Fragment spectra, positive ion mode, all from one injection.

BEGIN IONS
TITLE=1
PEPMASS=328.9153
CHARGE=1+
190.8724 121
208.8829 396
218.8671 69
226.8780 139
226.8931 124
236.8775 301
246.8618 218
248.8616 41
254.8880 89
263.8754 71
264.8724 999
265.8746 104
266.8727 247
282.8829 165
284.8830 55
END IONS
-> Reads as inorganic or metal-containing ion. (p = 0.80). tR 8.4 min.

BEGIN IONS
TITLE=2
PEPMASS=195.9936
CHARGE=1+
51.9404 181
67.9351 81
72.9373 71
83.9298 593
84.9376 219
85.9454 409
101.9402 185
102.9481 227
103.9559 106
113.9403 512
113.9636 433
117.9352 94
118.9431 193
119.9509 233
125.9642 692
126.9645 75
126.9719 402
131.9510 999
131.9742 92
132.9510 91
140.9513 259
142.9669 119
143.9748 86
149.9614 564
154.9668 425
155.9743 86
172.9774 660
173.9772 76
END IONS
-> Reads as inorganic or metal-containing ion. (p = 0.80). tR 8.3 min.

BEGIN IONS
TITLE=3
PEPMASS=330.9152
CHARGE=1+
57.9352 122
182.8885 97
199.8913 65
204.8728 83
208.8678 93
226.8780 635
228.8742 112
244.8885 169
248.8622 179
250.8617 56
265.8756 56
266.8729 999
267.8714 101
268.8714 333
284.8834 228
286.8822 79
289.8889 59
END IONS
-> Reads as inorganic or metal-containing ion. (p = 0.80). tR 8.3 min.

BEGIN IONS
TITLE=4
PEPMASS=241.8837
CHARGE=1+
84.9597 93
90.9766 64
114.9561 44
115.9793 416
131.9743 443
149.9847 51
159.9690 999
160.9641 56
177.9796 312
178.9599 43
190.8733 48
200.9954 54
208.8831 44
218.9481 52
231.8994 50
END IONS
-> Reads as inorganic or metal-containing ion. (p = 0.80). tR 8.4 min.

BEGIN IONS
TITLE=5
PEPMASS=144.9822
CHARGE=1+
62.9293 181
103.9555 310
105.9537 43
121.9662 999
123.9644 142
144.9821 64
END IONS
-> Reads as inorganic or metal-containing ion. (p = 0.80). tR 8.4 min.

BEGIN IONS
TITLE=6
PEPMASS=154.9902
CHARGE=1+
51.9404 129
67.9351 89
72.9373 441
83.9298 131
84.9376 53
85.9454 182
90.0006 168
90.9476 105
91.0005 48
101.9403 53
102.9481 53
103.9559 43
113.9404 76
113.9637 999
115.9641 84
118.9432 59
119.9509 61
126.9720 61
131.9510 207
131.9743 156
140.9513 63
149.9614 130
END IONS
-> Reads as inorganic or metal-containing ion. (p = 0.80). tR 8.4 min.

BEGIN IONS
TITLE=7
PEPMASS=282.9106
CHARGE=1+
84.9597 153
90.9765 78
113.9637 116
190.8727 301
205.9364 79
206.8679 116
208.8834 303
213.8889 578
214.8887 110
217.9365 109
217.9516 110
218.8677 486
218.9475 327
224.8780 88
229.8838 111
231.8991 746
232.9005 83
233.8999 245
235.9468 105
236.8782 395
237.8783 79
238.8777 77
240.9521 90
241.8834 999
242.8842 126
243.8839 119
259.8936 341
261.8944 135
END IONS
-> Reads as inorganic or metal-containing ion. (p = 0.80). tR 8.4 min.

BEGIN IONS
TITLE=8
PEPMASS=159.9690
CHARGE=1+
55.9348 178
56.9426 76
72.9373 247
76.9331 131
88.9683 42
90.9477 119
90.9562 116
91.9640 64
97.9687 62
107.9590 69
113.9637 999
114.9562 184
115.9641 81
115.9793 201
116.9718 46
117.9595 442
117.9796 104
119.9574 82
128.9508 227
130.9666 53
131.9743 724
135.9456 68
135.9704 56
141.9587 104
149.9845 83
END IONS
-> Reads as inorganic or metal-containing ion. (p = 0.80). tR 8.4 min.

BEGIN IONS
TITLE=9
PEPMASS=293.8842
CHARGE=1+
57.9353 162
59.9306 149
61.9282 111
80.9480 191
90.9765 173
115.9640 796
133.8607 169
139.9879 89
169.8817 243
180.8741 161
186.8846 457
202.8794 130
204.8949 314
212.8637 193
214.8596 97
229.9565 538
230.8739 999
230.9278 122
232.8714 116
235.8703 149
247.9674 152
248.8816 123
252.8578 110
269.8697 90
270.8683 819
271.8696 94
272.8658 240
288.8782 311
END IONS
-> Reads as inorganic or metal-containing ion. (p = 0.80). tR 8.4 min.

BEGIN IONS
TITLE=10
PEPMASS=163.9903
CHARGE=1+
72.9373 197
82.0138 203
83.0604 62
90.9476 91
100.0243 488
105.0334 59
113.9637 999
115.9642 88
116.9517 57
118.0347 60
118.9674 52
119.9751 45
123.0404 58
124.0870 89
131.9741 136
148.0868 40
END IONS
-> Likely iron adduct ion: FeC5H6N3+. (p = 0.80). tR 8.4 min.

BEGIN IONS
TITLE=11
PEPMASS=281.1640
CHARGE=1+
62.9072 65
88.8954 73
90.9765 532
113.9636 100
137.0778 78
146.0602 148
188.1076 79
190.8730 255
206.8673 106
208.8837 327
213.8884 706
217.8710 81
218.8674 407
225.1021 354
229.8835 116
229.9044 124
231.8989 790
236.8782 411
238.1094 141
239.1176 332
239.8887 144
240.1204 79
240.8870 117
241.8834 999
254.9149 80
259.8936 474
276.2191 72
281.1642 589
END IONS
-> Reads as inorganic or metal-containing ion. (p = 0.80). tR 8.3 min.

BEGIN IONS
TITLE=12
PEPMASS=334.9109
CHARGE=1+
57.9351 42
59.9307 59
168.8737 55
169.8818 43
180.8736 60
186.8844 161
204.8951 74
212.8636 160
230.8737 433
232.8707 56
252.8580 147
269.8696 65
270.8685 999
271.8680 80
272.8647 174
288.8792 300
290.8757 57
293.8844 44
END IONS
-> Reads as inorganic or metal-containing ion. (p = 0.80). tR 8.3 min.

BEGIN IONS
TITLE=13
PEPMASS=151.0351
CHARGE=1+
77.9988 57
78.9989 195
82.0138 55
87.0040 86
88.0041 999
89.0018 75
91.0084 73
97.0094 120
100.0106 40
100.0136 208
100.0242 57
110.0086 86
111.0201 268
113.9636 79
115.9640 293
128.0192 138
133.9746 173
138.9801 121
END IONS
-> Likely magnesium adduct ion: MgC5H7N2O2+. A better scan would help confirm this. (p = 0.77). tR 8.4 min.

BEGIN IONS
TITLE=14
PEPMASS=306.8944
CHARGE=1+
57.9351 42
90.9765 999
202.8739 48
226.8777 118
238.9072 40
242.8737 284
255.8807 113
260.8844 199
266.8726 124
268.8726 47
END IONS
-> Reads as inorganic or metal-containing ion. (p = 0.80). tR 8.3 min.

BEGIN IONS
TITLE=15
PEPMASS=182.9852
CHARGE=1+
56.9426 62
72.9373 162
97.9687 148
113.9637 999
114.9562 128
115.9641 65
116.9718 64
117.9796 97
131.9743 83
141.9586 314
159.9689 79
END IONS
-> Reads as inorganic or metal-containing ion. (p = 0.80). tR 8.4 min.

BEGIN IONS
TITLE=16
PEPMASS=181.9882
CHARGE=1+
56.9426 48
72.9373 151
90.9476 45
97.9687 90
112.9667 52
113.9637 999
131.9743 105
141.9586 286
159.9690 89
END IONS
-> Reads as inorganic or metal-containing ion. (p = 0.80). tR 8.4 min.

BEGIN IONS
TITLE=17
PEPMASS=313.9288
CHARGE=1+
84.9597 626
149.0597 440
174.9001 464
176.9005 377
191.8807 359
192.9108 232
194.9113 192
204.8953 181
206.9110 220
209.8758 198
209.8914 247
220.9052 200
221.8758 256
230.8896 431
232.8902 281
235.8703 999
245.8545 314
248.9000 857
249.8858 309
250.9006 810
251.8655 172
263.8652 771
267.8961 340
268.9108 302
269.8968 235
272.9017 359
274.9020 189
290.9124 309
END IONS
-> Reads as inorganic or metal-containing ion. (p = 0.80). tR 8.4 min.

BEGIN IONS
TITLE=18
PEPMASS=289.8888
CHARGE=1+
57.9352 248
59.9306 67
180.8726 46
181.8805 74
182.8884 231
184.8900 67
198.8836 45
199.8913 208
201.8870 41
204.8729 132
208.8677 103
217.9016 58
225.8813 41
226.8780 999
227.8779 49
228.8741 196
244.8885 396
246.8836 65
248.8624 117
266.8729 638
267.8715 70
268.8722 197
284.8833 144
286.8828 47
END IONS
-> Reads as inorganic or metal-containing ion. (p = 0.80). tR 8.3 min.

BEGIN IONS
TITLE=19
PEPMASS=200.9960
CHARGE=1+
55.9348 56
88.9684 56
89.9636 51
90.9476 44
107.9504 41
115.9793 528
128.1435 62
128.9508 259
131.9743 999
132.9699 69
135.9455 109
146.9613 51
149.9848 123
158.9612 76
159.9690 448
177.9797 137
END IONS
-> Reads as inorganic or metal-containing ion. (p = 0.80). tR 8.4 min.

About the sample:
Species: Mus sp.
MS platform: Q Exactive
Run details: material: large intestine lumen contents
Dataset: Mice GI lumen contents
MassIVE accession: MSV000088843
